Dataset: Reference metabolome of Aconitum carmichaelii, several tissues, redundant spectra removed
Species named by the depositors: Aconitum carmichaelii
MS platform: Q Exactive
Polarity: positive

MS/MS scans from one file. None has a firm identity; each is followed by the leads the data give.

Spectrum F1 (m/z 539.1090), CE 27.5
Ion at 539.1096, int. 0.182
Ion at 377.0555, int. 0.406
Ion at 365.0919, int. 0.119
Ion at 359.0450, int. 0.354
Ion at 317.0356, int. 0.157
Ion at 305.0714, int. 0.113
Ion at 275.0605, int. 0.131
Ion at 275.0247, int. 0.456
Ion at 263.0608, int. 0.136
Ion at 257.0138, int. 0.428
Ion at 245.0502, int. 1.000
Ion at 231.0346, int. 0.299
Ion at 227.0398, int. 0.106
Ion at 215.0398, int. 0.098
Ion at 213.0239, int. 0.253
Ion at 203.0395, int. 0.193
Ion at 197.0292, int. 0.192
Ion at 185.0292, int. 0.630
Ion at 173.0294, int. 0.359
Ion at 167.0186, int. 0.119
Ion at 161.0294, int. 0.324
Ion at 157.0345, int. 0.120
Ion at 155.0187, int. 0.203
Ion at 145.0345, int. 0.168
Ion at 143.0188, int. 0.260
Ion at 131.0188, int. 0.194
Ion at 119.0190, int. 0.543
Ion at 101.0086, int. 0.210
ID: Losses from the precursor: C6H10O5 to 377.0555, C6H12O6 to 359.0450. No confident formula. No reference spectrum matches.

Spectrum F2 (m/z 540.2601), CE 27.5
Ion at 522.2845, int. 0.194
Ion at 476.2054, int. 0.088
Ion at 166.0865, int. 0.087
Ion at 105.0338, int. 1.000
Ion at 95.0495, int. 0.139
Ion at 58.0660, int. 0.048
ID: Low-mass fragments fit 95.0495 C6H7O+. Formula candidates: C30H38NO8+ (76% of fragment height). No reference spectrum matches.

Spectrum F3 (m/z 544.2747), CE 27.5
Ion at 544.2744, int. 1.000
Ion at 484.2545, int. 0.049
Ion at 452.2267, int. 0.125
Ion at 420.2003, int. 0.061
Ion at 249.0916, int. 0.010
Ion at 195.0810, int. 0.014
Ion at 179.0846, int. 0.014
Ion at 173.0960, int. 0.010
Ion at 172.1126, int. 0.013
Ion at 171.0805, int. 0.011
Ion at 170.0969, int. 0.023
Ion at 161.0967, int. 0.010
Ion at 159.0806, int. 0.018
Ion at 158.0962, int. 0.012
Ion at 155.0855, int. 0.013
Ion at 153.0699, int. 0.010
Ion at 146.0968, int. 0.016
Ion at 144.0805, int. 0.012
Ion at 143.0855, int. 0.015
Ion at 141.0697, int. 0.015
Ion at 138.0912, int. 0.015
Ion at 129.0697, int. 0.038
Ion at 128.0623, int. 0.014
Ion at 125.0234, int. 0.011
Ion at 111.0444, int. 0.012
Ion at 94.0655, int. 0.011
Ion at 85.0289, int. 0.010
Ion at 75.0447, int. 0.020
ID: Losses from the precursor: C2H4O2 to 484.2545. Formula candidates: C26H42NO11+ (96% of fragment height). Under C26H42NO11+: fragment formulas: 484.2545 C24H38NO9+, 452.2267 C23H34NO8+, 170.0969 C12H12N+, 129.0697 C10H9+. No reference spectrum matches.

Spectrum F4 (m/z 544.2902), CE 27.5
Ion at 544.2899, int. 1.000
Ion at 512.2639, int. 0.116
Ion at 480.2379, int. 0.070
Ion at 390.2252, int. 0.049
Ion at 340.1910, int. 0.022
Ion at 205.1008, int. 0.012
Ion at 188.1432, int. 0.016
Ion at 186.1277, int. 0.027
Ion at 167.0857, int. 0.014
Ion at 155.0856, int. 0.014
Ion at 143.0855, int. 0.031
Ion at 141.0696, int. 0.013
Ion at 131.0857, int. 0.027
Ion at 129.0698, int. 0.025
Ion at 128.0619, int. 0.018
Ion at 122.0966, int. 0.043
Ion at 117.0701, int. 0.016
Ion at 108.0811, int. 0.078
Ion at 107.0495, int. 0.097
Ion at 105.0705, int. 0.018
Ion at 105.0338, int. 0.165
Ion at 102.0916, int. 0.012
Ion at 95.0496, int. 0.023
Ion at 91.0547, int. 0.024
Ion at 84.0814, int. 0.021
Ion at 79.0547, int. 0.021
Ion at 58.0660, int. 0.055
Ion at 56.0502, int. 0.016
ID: Losses from the precursor: CH4O to 512.2639. Assigned ions: 512.2639 C29H38NO7+, 107.0495 C7H7O+, 105.0338 C7H5O+. Best ion formula, uncertain: C30H42NO8+.

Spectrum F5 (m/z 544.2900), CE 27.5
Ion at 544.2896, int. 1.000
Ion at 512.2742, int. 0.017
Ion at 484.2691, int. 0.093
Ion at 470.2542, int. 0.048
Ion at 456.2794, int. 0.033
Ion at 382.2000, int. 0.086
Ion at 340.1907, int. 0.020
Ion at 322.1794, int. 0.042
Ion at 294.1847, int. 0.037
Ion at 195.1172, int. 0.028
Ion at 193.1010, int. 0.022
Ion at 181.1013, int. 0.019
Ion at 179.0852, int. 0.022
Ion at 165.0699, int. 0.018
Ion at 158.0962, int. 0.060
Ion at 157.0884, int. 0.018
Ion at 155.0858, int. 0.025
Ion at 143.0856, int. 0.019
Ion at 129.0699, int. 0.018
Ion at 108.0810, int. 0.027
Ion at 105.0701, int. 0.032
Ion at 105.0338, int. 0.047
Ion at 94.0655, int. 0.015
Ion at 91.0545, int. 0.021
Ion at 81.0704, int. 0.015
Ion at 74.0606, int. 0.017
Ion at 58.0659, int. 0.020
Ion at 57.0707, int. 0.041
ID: Losses from the precursor: C2H4O2 to 484.2691. Formula candidates: C30H42NO8+ (95% of fragment height). Under C30H42NO8+: main product ions: 484.2691 C28H38NO6+, 470.2542 C27H36NO6+, 382.2000 C23H28NO4+, 158.0962 C11H12N+. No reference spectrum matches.

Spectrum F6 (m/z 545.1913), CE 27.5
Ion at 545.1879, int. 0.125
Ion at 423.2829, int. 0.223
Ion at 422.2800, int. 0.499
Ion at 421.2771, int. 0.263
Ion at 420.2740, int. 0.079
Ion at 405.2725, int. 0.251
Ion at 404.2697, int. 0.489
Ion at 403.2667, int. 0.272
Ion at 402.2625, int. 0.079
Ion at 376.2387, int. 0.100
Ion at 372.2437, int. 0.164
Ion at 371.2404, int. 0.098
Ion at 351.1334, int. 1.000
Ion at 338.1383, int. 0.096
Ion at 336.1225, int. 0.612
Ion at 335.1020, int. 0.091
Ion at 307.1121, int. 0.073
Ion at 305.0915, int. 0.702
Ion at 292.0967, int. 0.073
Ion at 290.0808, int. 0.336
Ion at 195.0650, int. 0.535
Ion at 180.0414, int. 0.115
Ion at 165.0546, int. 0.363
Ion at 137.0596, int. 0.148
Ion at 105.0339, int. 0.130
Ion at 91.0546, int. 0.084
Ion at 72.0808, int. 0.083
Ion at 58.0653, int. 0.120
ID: Fragment formulas: 351.1334 C20H19N2O4+, 336.1225 C20H18NO4+, 305.0915 C18H13N2O3+, 290.0808 C18H12NO3+, 195.0650 C10H11O4+, 165.0546 C9H9O3+. Best ion formula, uncertain: C30H29N2O8+.
Chance of each structure: COc1ccc(C(=NOC(=O)c2cc(OC)c(OC)c(OC)c2)c2nccc3cc(OC)c(OC)cc23)cc1OC as [M+H-H2O]+ (0.10) | COc1ccc(C(=O)Oc2ccc3ccccc3c2C=NNC(=O)c2cc(OC)c(OC)c(OC)c2)cc1OC as [M+H]+ (0.06) | none of these (0.84)

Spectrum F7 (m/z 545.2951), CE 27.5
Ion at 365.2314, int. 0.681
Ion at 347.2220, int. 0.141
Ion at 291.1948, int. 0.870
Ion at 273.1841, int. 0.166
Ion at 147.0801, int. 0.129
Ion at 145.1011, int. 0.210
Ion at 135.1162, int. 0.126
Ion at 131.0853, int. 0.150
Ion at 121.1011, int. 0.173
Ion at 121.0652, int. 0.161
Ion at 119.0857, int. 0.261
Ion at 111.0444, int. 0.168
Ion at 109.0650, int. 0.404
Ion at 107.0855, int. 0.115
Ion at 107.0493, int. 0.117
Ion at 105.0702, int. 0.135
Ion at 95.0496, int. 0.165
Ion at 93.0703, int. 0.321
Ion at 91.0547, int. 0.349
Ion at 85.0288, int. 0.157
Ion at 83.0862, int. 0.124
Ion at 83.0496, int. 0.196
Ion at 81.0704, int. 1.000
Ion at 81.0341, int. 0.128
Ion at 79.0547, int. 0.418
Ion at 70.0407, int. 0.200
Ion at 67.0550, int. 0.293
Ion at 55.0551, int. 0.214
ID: Losses from the precursor: C6H12O6 to 365.2314. Fragment formulas: 365.2314 C21H33O5+, 291.1948 C18H27O3+, 81.0704 C6H9+, 79.0547 C6H7+. A weak lead: MGMG 18:4;O2, C27H44O11, [M+H]+.

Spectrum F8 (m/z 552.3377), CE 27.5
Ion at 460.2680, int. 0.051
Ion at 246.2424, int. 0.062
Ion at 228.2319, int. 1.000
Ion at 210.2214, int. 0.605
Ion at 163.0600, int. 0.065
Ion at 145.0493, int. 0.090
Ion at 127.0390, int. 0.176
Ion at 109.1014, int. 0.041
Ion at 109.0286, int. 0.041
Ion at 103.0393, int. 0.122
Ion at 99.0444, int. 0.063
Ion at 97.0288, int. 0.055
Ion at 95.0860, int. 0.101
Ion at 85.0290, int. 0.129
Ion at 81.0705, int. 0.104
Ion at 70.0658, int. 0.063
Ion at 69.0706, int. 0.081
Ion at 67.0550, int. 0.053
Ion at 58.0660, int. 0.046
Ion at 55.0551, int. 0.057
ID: Losses from the precursor: C12H20O10 to 228.2319. Fragment formulas: 228.2319 C14H30NO+, 210.2214 C14H28N+, 127.0390 C6H7O3+. Best ion formula, uncertain: C26H50NO11+.
